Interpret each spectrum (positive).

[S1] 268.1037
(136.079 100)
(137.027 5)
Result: The ion is C10H14N5O4+. This scan alone may not settle the call. Some main peaks are unassigned, so the spectrum may be mixed. Observed at 745 s. CE 35.

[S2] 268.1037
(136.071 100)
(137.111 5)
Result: [M+H]+ of C10H13N5O4, probably Adenosine, Nc1ncnc2c1ncn2C1OC(CO)C(O)C1O. This scan alone may not settle the call. Observed at 747 s. CE 35.
Structure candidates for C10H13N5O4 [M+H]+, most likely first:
  0.74 Adenosine, Nc1ncnc2c1ncn2C1OC(CO)C(O)C1O
  0.26 other

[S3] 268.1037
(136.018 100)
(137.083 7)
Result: Tentative composition C10H14N5O4+. This scan alone may not settle the call. Observed at 745 s. CE 35.

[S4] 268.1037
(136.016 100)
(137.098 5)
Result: [M+H]+ of C10H13N5O4, probably Adenosine, Nc1ncnc2c1ncn2C1OC(CO)C(O)C1O. This scan alone may not settle the call. Observed at 749 s. CE 35.
Structure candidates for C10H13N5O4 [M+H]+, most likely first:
  0.74 Adenosine, Nc1ncnc2c1ncn2C1OC(CO)C(O)C1O
  0.26 other

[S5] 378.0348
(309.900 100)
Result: Reads as inorganic or metal-containing ion. This scan alone may not settle the call. Observed at 744 s. CE 35.

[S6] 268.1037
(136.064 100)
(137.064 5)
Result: [M+H]+ of C10H13N5O4, probably Adenosine, Nc1ncnc2c1ncn2C1OC(CO)C(O)C1O. Observed at 750 s. CE 35.
Structure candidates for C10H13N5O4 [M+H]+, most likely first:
  0.80 Adenosine, Nc1ncnc2c1ncn2C1OC(CO)C(O)C1O
  0.20 other

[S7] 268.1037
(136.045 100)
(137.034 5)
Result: [M+H]+ of C10H13N5O4; a weak lead is Adenosine, Nc1ncnc2c1ncn2C1OC(CO)C(O)C1O or something close to it. This scan alone may not settle the call. Observed at 747 s. CE 35.
Structure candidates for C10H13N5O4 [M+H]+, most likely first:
  0.40 Adenosine, Nc1ncnc2c1ncn2C1OC(CO)C(O)C1O
  0.60 other

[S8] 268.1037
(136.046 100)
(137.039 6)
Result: Tentative composition C10H14N5O4+. Observed at 749 s. CE 35.

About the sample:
Listed for the study as a whole: Jatropha curcas, blank sample
MS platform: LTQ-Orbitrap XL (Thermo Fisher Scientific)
Sample: dev stage: stage 2; organism: Jatropha curcas; isolate: KDRI2022_SE15_JC0002; tissue: fruit
Study: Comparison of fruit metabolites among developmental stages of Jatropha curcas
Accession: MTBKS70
